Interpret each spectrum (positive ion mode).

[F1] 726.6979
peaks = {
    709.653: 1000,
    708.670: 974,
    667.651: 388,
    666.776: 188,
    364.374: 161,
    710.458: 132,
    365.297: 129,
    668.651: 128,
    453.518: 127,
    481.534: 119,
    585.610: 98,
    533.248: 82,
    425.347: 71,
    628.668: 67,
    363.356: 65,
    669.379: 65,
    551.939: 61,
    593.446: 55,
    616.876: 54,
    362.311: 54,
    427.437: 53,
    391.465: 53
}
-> Ion formula probably C45H92NO5+. This scan alone may not settle the call. RT 4173 s.

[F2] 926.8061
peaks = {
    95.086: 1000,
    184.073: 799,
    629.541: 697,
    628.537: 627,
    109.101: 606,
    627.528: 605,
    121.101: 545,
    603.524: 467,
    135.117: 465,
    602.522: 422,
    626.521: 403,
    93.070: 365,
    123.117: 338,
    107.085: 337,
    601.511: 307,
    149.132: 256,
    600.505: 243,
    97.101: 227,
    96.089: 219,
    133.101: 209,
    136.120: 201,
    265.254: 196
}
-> By mass alone: 149.132 C11H17+, 135.117 C10H15+, 133.101 C10H13+, 123.117 C9H15+, 121.101 C9H13+, 109.101 C8H13+, 107.085 C8H11+, 97.101 C7H13+, 95.086 C7H11+, 93.070 C7H9+. No formula scored well. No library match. RT 4173 s.

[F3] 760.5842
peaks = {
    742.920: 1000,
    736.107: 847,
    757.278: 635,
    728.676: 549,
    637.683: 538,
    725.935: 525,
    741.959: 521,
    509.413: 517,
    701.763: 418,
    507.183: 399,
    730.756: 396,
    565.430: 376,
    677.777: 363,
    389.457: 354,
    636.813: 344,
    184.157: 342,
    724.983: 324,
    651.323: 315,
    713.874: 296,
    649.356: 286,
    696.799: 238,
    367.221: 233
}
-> Ion formula probably C42H83NO8P+. RT 4160 s.

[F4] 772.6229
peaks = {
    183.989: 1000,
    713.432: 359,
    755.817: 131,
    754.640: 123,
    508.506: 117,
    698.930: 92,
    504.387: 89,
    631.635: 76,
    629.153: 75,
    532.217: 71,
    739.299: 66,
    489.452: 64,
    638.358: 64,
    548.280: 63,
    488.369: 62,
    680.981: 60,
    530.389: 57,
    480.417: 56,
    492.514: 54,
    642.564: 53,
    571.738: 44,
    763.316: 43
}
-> Ion formula probably C44H87NO7P+. RT 4170 s.

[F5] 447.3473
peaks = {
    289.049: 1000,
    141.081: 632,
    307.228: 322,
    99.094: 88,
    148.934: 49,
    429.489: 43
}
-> Ion formula probably C28H47O4+. This scan alone may not settle the call. Some main peaks are unassigned, so the spectrum may be mixed. RT 4167 s.

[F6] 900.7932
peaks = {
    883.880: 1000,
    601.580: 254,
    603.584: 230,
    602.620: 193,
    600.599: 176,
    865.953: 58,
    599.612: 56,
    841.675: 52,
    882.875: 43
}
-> Ion formula probably C57H104NO6+. The selected precursor is its M+2 isotope peak. RT 4163 s.

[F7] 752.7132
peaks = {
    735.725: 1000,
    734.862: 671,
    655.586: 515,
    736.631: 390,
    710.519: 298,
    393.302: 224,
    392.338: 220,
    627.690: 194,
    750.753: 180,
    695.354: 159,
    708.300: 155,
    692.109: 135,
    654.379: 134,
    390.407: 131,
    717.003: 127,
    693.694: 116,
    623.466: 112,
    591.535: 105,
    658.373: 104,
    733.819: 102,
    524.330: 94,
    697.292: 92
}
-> Ion formula probably C47H94NO5+. This scan alone may not settle the call. Some main peaks are unassigned, so the spectrum may be mixed. RT 4172 s.

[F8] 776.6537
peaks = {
    184.016: (1000, "C7H7NO3P+"),
    758.868: 197,
    755.208: 190,
    767.260: 109,
    760.631: 88,
    521.460: 79,
    688.461: 69,
    717.392: 63,
    383.391: 55,
    185.026: 45
}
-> A weak lead: PC O-36:0, C44H90NO7P, [M+H]+. RT 4168 s.

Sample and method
Organism: Homo sapiens
Instrument: LTQ Orbitrap Velos
Preparation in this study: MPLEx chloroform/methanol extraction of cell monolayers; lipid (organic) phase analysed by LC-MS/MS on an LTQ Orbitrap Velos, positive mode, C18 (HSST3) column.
This injection: time: 7 h; extract: MPLEx chloroform/methanol, organic phase (lipids); method: lipidomics LC-MS/MS, positive mode, C18 column, LTQ Orbitrap Velos; treatment: mock infection; strain: Calu-3; material: cultured lung cells, lipid extract
Dataset: Human Calu-3 cell lipidome response to H1N1
Tags: omics, lipidomics, H7N9
